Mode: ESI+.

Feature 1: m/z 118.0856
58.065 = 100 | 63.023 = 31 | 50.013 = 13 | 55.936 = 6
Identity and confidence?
Ion formula probably C5H12NO2+. Retention time: 0.1 min.
Assigned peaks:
- 58.065 = C3H8N+ (loss of C2H4O2)

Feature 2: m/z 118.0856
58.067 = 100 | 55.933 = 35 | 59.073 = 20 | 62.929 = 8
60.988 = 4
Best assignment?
Ion formula C5H12NO2+; adduct and structure open. Much of the strong signal is not assigned to this ion. Retention time: 0.2 min.

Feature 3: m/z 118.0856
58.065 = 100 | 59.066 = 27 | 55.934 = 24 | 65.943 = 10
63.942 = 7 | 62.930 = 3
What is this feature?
Ion formula probably C5H12NO2+. Retention time: 0.2 min.
Assigned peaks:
- 58.065 = C3H8N+ (loss of C2H4O2)

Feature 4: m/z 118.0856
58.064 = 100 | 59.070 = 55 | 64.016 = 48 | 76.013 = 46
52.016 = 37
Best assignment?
Ion formula C5H12NO2+; adduct and structure open. Much of the strong signal is not assigned to this ion. Retention time: 0.3 min.

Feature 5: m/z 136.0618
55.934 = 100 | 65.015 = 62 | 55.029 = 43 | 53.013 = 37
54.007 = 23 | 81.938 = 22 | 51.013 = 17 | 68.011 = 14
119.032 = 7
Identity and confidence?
Ion formula C5H6N5+; adduct and structure open. Retention time: 0.4 min.
Assigned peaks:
- 65.015 = C3HN2+ (loss of C2H5N3)
- 55.029 = C2H3N2+ (loss of C3H3N3)
- 53.013 = C2HN2+ (loss of C3H5N3)

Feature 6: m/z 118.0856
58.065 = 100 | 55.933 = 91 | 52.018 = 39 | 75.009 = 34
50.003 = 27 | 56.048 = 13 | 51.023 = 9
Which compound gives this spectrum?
Ion formula probably C5H12NO2+. Retention time: 0.4 min.

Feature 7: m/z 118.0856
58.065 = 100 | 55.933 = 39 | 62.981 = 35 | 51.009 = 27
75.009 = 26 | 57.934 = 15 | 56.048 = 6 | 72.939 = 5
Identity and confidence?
Ion formula C5H12NO2+; adduct and structure open. Much of the strong signal is not assigned to this ion. Retention time: 0.4 min.

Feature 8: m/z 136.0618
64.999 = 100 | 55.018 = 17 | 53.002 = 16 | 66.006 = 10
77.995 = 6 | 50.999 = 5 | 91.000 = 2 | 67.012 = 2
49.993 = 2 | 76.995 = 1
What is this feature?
Ion formula probably C5H6N5+. This scan alone may not settle the call. Much of the strong signal is not assigned to this ion. Retention time: 0.5 min.

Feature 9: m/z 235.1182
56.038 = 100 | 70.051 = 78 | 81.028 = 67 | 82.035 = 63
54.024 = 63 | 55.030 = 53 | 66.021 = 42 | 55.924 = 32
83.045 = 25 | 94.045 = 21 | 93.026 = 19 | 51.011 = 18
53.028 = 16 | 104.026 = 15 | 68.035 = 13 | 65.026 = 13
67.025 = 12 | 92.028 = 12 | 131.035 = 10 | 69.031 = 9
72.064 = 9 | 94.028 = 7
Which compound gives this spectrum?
Ion formula C11H15N4O2+; adduct and structure open. This scan alone may not settle the call. Much of the strong signal is not assigned to this ion. Retention time: 0.5 min.

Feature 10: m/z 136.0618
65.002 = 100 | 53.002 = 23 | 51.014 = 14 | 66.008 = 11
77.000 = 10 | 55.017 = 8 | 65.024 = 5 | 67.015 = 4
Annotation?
Ion formula probably C5H6N5+. This scan alone may not settle the call. Much of the strong signal is not assigned to this ion. Retention time: 0.5 min.

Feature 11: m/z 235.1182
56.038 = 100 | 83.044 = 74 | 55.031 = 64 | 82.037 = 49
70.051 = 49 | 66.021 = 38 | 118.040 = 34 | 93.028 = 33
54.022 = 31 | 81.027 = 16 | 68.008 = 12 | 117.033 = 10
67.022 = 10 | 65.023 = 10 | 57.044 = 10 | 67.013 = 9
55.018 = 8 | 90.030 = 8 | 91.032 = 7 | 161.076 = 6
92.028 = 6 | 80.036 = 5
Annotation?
Ion formula C11H15N4O2+; adduct and structure open. This scan alone may not settle the call. Retention time: 0.5 min.

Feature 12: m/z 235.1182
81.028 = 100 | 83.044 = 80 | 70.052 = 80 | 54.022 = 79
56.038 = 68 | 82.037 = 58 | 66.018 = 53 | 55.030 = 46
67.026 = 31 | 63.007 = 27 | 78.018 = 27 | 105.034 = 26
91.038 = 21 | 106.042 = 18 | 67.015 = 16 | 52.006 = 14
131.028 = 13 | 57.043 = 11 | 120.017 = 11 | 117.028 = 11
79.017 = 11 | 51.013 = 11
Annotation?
Ion formula C11H15N4O2+; adduct and structure open. This scan alone may not settle the call. Much of the strong signal is not assigned to this ion. Retention time: 0.5 min.

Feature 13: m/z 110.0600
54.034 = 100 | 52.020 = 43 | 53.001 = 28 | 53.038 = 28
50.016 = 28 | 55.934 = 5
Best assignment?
Ion C6H8NO+, likely [M+H]+ of C6H7NO; structure open. Retention time: 0.5 min.
Ranked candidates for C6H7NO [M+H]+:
- 20% 3,6-dihydro-2H-furo[2,3-b]pyrrole, c1cc2c([nH]1)OCC2
- 9% Vince lactam, O=C1NC2C=CC1C2
- 7% 2-ethenyl-1-hydroxypyrrole, C=Cc1cccn1O
- 64% none of these
Assigned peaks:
- 54.034 = C3H4N+ (loss of C3H4O)
- 53.038 = C4H5+ (loss of C2H3NO)
- 53.001 = C3HO+ (loss of C3H7N)

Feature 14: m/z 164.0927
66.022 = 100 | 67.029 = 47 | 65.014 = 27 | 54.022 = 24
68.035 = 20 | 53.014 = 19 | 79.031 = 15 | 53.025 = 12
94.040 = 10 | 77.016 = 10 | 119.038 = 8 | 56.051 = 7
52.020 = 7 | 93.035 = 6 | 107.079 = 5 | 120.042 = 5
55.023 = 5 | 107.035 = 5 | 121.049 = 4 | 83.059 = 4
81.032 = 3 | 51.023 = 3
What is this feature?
[M+H]+ of C7H9N5, probably 6-dimethylaminopurine, CN(C)c1ncnc2nc[nH]c12. Retention time: 0.5 min.
Ranked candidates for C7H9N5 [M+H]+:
- 86% 6-dimethylaminopurine, CN(C)c1ncnc2nc[nH]c12
- 14% none of these
Assigned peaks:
- 107.035 = C4H3N4+ (loss of C3H7N)
- 94.040 = C4H4N3+ (loss of C3H6N2)
- 67.029 = C3H3N2+ (loss of C4H7N3)
- 65.014 = C3HN2+ (loss of C4H9N3)
- 53.014 = C2HN2+
- 52.020 = C3H2N+

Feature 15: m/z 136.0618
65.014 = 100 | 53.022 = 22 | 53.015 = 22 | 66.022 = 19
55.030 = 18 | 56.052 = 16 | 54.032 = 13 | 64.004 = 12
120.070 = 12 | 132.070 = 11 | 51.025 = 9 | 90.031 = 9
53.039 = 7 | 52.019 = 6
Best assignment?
Ion formula C5H6N5+; adduct and structure open. This scan alone may not settle the call. Retention time: 0.5 min.
Assigned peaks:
- 65.014 = C3HN2+ (loss of C2H5N3)
- 55.030 = C2H3N2+ (loss of C3H3N3)
- 53.015 = C2HN2+ (loss of C3H5N3)
- 52.019 = C3H2N+ (loss of C2H4N4)

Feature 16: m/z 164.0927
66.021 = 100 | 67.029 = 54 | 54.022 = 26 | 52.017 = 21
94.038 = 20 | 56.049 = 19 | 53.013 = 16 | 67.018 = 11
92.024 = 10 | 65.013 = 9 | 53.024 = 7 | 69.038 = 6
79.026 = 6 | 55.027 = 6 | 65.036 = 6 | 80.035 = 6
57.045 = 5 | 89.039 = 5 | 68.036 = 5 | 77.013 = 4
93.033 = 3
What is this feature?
[M+H]+ of C7H9N5, probably 6-dimethylaminopurine, CN(C)c1ncnc2nc[nH]c12. Retention time: 0.5 min.
Ranked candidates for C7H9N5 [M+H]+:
- 86% 6-dimethylaminopurine, CN(C)c1ncnc2nc[nH]c12
- 14% none of these
Assigned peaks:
- 92.024 = C4H2N3+ (loss of C3H8N2)
- 67.029 = C3H3N2+ (loss of C4H7N3)
- 65.013 = C3HN2+ (loss of C4H9N3)
- 57.045 = C2H5N2+
- 56.049 = C3H6N+
- 53.013 = C2HN2+
- 52.017 = C3H2N+

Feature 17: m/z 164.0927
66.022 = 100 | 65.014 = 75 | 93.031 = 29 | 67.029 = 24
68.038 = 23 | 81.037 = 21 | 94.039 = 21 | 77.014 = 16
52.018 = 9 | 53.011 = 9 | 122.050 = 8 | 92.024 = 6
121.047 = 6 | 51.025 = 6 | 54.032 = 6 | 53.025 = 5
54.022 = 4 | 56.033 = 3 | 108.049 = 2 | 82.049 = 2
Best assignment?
[M+H]+ of C7H9N5, probably 6-dimethylaminopurine, CN(C)c1ncnc2nc[nH]c12. Retention time: 0.5 min.
Ranked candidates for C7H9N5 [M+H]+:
- 85% 6-dimethylaminopurine, CN(C)c1ncnc2nc[nH]c12
- 15% none of these
Assigned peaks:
- 94.039 = C4H4N3+ (loss of C3H6N2)
- 92.024 = C4H2N3+ (loss of C3H8N2)
- 77.014 = C4HN2+ (loss of C3H9N3)
- 67.029 = C3H3N2+ (loss of C4H7N3)
- 65.014 = C3HN2+ (loss of C4H9N3)
- 54.032 = C3H4N+
- 52.018 = C3H2N+

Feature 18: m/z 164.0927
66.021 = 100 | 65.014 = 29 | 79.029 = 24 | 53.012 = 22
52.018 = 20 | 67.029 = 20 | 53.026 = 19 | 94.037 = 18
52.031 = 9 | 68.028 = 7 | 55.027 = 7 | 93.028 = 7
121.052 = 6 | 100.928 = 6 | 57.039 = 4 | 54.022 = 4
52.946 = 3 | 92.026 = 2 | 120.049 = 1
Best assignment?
[M+H]+ of C7H9N5, probably 6-dimethylaminopurine, CN(C)c1ncnc2nc[nH]c12. Retention time: 0.5 min.
Ranked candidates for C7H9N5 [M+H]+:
- 87% 6-dimethylaminopurine, CN(C)c1ncnc2nc[nH]c12
- 13% none of these
Assigned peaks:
- 121.052 = C5H5N4+ (loss of C2H5N)
- 79.029 = C4H3N2+ (loss of C3H7N3)
- 67.029 = C3H3N2+ (loss of C4H7N3)
- 65.014 = C3HN2+ (loss of C4H9N3)
- 53.012 = C2HN2+
- 52.018 = C3H2N+

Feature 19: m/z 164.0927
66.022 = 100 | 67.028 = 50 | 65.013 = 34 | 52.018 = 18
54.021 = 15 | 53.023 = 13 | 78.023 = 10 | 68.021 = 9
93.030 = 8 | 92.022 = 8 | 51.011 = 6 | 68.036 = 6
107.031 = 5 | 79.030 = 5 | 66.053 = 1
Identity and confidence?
[M+H]+ of C7H9N5, probably 6-dimethylaminopurine, CN(C)c1ncnc2nc[nH]c12. Retention time: 0.5 min.
Ranked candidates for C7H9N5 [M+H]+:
- 86% 6-dimethylaminopurine, CN(C)c1ncnc2nc[nH]c12
- 14% none of these
Assigned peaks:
- 92.022 = C4H2N3+ (loss of C3H8N2)
- 79.030 = C4H3N2+ (loss of C3H7N3)
- 67.028 = C3H3N2+ (loss of C4H7N3)
- 65.013 = C3HN2+ (loss of C4H9N3)
- 52.018 = C3H2N+

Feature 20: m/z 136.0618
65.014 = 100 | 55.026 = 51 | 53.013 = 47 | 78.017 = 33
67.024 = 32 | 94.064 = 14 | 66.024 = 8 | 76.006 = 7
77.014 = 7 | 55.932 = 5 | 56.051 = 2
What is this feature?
Ion formula C5H6N5+; adduct and structure open. Likely class: Imidazopyrimidines. This scan alone may not settle the call. Retention time: 0.5 min.
Assigned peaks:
- 77.014 = C4HN2+ (loss of CH5N3)
- 65.014 = C3HN2+ (loss of C2H5N3)
- 53.013 = C2HN2+ (loss of C3H5N3)

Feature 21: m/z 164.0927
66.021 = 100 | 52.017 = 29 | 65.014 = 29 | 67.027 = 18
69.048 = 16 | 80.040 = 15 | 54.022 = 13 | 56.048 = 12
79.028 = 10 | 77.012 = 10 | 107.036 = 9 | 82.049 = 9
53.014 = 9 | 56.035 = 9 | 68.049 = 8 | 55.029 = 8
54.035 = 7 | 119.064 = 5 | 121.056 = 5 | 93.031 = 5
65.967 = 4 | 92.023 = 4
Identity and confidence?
[M+H]+ of C7H9N5; best candidate, uncertain: 6-dimethylaminopurine, CN(C)c1ncnc2nc[nH]c12. Retention time: 0.5 min.
Ranked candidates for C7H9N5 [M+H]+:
- 53% 6-dimethylaminopurine, CN(C)c1ncnc2nc[nH]c12
- 3% N,N-dimethylpurin-4-amine, CN(C)C12N=CN=CC1=NC=N2
- 44% none of these
Assigned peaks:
- 107.036 = C4H3N4+ (loss of C3H7N)
- 79.028 = C4H3N2+ (loss of C3H7N3)
- 77.012 = C4HN2+ (loss of C3H9N3)
- 68.049 = C4H6N+ (loss of C3H4N4)
- 65.014 = C3HN2+ (loss of C4H9N3)
- 56.048 = C3H6N+
- 55.029 = C2H3N2+
- 54.035 = C3H4N+
- 53.014 = C2HN2+
- 52.017 = C3H2N+

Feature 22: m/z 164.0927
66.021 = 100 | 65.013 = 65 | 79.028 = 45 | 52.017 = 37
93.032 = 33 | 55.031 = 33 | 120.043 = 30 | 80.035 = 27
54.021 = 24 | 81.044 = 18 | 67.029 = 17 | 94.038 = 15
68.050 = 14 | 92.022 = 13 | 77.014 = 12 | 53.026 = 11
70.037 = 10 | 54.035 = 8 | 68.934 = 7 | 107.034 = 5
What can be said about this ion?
[M+H]+ of C7H9N5; best candidate, uncertain: 6-dimethylaminopurine, CN(C)c1ncnc2nc[nH]c12. Retention time: 0.6 min.
Ranked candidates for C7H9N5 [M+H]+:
- 53% 6-dimethylaminopurine, CN(C)c1ncnc2nc[nH]c12
- 3% N,N-dimethylpurin-4-amine, CN(C)C12N=CN=CC1=NC=N2
- 44% none of these
Assigned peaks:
- 107.034 = C4H3N4+ (loss of C3H7N)
- 81.044 = C4H5N2+ (loss of C3H5N3)
- 79.028 = C4H3N2+ (loss of C3H7N3)
- 77.014 = C4HN2+ (loss of C3H9N3)
- 68.050 = C4H6N+ (loss of C3H4N4)
- 67.029 = C3H3N2+ (loss of C4H7N3)
- 65.013 = C3HN2+ (loss of C4H9N3)
- 54.035 = C3H4N+
- 52.017 = C3H2N+

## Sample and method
Organism or sample type: Antarctic bacteria
MS platform: Agilent QTOF
Medium: YES
Treatment: sodium nitroprusside (SNP)
Dataset: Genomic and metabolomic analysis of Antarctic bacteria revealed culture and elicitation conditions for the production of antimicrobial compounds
